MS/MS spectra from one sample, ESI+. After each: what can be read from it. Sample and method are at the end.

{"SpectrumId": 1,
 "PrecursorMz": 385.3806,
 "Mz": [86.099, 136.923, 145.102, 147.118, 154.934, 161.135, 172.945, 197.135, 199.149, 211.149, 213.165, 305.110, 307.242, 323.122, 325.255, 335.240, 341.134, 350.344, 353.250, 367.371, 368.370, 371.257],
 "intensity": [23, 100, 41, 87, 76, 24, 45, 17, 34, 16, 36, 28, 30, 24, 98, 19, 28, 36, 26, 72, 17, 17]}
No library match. No confident formula. Precursor loses H2O to 367.371, H2O + NH3 to 350.344. Small ions: 161.135 C12H17+, 147.118 C11H15+, 145.102 C11H13+. It comes off at 5.7 min.

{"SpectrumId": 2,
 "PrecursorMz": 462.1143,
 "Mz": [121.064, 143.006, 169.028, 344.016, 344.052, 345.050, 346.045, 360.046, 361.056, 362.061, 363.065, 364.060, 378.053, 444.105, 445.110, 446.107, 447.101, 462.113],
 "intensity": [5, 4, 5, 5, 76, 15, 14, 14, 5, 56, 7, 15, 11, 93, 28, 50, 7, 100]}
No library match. Formula candidates: C18H19F3N3O8+ 0.21. Precursor loses H2O to 444.105. It comes off at 5.8 min.

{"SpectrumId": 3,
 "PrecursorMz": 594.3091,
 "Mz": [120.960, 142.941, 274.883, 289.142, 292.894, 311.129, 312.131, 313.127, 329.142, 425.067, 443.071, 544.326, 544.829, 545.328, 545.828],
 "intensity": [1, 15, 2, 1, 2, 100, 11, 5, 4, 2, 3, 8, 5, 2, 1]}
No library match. Formula candidates: C29H49NNaO8S+ 0.14. It comes off at 5.9 min.

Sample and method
Organism or sample type: Homo sapiens
Acquired on: maXis
Preparation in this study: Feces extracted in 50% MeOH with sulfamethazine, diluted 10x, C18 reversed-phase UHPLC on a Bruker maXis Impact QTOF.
Sample metadata: clinical group: HIV infection with opioid and methamphetamine addiction; method: C18 RP-UHPLC, Bruker maXis Impact; extract: 50% methanol; material: feces; treatment: with buffer
Title: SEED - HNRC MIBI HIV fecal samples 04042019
